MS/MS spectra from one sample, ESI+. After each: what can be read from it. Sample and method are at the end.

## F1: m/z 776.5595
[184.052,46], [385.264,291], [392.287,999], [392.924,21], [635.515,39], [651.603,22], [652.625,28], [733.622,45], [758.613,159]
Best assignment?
Best ion formula, uncertain: C45H79NO7P+. tR 21.7 min.

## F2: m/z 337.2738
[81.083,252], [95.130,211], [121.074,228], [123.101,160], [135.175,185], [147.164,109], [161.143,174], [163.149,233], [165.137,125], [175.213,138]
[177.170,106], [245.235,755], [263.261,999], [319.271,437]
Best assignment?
Best ion formula, uncertain: C21H37O3+. This scan alone may not settle the call. tR 22.6 min.

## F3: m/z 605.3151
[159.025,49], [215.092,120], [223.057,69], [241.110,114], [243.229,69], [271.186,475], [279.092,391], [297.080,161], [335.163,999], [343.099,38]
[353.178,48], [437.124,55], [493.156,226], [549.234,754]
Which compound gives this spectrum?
The ion is C33H51O6P2+. This scan alone may not settle the call. tR 20.6 min.

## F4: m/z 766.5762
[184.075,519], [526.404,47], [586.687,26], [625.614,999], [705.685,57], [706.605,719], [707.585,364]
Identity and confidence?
Best ion formula, uncertain: C44H81NO7P+. This scan alone may not settle the call. tR 20.0 min.

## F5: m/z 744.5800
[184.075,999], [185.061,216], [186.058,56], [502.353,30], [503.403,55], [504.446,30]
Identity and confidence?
Tentatively the lipid PC O-34:3 (C42H80NO7P, [M+H]+). The selected precursor is its M+2 isotope peak. Estimated probability 0.64. tR 20.0 min.

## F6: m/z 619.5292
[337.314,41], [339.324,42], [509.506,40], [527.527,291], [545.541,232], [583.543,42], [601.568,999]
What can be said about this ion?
Likely inorganic or metal-containing ion. Estimated probability 0.80. tR 22.6 min.

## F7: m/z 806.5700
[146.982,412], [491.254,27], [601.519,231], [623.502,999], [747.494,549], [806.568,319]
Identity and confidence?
Likely the lipid PC 36:3 (C44H82NO8P, [M+Na]+). Estimated probability 0.83. tR 19.6 min.
Fragment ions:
- 146.982 C2H5NaO4P+
- 747.494 C41H73NaO8P+ (loss of C3H9N)
- 806.568 C44H82NNaO8P+ precursor

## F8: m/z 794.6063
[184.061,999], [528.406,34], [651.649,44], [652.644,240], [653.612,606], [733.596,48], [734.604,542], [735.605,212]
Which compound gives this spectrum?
Tentatively the lipid PC 38:3 (C46H86NO8P, [M+H-H2O]+). This scan alone may not settle the call. Estimated probability 0.67. tR 20.8 min.
Fragment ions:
- 184.061 C8H10NO4+

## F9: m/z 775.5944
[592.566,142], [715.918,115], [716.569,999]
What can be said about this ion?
Likely the lipid PC 34:2 (C42H80NO8P, [M+NH4]+). This scan alone may not settle the call. Estimated probability 0.75. tR 19.5 min.
Fragment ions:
- 592.566 C38H74NO3+

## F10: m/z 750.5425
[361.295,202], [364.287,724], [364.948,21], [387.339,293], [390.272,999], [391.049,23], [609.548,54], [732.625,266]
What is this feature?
Best ion formula, uncertain: C43H77NO7P+. This scan alone may not settle the call. Much of the strong signal is not assigned to this ion. tR 20.4 min.

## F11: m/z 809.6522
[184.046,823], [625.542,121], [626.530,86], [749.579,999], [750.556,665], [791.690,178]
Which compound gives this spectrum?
Best ion formula, uncertain: C47H90N2O6P+. This scan alone may not settle the call. Much of the strong signal is not assigned to this ion. tR 21.3 min.

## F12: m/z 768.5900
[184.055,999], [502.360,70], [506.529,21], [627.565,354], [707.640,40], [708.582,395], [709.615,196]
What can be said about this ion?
Best ion formula, uncertain: C44H83NO7P+. tR 20.3 min.

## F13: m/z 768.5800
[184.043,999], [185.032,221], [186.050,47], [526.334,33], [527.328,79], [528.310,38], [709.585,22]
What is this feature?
Best ion formula, uncertain: C44H81NO7P+. The selected precursor is its M+2 isotope peak. Estimated probability 0.81. tR 19.7 min.

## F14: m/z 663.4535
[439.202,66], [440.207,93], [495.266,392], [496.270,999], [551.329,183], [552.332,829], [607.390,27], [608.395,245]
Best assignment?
[M+H]+ of C42H63O4P, probably Tris(2,4-di-tert-butylphenyl)phosphate, CC(C)(C)c1ccc(OP(=O)(Oc2ccc(C(C)(C)C)cc2C(C)(C)C)Oc2ccc(C(C)(C)C)cc2C(C)(C)C)c(C(C)(C)C)c1. tR 21.2 min.

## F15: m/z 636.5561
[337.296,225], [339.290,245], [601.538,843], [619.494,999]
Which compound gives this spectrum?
Best ion formula, uncertain: C39H74NO5+. tR 22.7 min.

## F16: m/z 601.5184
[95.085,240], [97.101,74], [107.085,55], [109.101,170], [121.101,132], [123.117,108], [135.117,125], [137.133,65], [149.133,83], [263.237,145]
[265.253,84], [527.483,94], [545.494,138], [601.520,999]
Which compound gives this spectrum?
Best ion formula, uncertain: C39H69O4+. Estimated probability 0.85. tR 22.5 min.
Fragment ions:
- 95.085 C7H11+
- 97.101 C7H13+
- 107.085 C8H11+
- 109.101 C8H13+
- 121.101 C9H13+
- 123.117 C9H15+
- 135.117 C10H15+
- 137.133 C10H17+
- 149.133 C11H17+
- 263.237 C18H31O+
- 265.253 C18H33O+
- 527.483 C36H63O2+ (loss of C3H6O2)
- 545.494 C36H65O3+ (loss of C3H4O)
- 601.520 C39H69O4+ precursor

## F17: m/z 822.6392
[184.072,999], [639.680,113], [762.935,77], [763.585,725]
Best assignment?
Best ion formula, uncertain: C48H89NO7P+. This scan alone may not settle the call. tR 21.8 min.

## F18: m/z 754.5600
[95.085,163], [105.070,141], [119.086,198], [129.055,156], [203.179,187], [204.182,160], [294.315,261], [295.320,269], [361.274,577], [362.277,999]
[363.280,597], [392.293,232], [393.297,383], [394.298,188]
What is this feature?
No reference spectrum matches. No confident formula. Small ions: 129.055 C6H9O3+, 119.086 C9H11+, 105.070 C8H9+, 95.085 C7H11+. tR 21.9 min.

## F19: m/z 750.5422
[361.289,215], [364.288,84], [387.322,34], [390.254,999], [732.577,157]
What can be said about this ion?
The ion is C43H77NO7P+. Class: Glycerophospholipids. This scan alone may not settle the call. Estimated probability 0.93. tR 20.5 min.
Fragment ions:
- 361.289 C27H37+

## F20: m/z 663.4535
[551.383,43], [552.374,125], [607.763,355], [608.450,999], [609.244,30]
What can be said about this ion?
The ion is C42H64O4P+. This scan alone may not settle the call. Much of the strong signal is not assigned to this ion. tR 21.2 min.

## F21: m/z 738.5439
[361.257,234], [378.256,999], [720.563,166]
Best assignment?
The ion is C42H77NO7P+. Class: Glycerophospholipids. This scan alone may not settle the call. Estimated probability 0.95. tR 21.2 min.

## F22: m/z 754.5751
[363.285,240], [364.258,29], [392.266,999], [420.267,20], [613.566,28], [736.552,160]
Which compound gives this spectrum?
Best ion formula, uncertain: C43H81NO7P+. This scan alone may not settle the call. tR 22.6 min.

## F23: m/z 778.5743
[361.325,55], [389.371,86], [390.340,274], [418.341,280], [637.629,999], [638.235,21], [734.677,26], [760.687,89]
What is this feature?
The ion is C45H81NO7P+. This scan alone may not settle the call. Much of the strong signal is not assigned to this ion. tR 21.9 min.

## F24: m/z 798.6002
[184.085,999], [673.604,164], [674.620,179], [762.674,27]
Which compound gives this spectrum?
Best ion formula, uncertain: C45H85NO8P+. Class: Glycerophospholipids. This scan alone may not settle the call. Estimated probability 0.85. tR 20.3 min.

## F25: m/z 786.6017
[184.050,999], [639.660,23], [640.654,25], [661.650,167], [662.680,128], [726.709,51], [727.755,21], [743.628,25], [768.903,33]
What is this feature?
Best ion formula, uncertain: C44H85NO8P+. Estimated probability 0.68. tR 21.8 min.

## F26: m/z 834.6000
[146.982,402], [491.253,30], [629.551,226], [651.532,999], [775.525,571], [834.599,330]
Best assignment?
Best ion formula, uncertain: C46H86NNaO8P+. Class: Glycerophospholipids. Estimated probability 0.59. tR 21.5 min.
Fragment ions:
- 146.982 C2H5NaO4P+
- 775.525 C43H77NaO8P+ (loss of C3H9N)
- 834.599 C46H86NNaO8P+ precursor

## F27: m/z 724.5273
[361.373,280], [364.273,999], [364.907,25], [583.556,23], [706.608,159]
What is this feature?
The ion is C41H75NO7P+. Class: Glycerophospholipids. This scan alone may not settle the call. Estimated probability 0.97. tR 20.2 min.

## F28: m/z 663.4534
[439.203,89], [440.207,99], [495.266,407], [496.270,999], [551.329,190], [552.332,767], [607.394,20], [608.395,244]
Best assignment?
[M+H]+ of C42H63O4P, probably Tris(2,4-di-tert-butylphenyl)phosphate, CC(C)(C)c1ccc(OP(=O)(Oc2ccc(C(C)(C)C)cc2C(C)(C)C)Oc2ccc(C(C)(C)C)cc2C(C)(C)C)c(C(C)(C)C)c1. tR 21.3 min.

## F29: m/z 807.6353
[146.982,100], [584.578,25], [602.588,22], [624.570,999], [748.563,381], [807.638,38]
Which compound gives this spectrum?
Tentatively the lipid SM 40:2;O2 (C45H89N2O6P, [M+Na]+). Estimated probability 0.51. tR 22.4 min.
Fragment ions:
- 146.982 C2H5NaO4P+
- 748.563 C42H80NNaO6P+ (loss of C3H9N)
- 807.638 C45H89N2NaO6P+ precursor

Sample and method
Organism or sample type: Homo sapiens
Instrument: LTQ Velos ETD
This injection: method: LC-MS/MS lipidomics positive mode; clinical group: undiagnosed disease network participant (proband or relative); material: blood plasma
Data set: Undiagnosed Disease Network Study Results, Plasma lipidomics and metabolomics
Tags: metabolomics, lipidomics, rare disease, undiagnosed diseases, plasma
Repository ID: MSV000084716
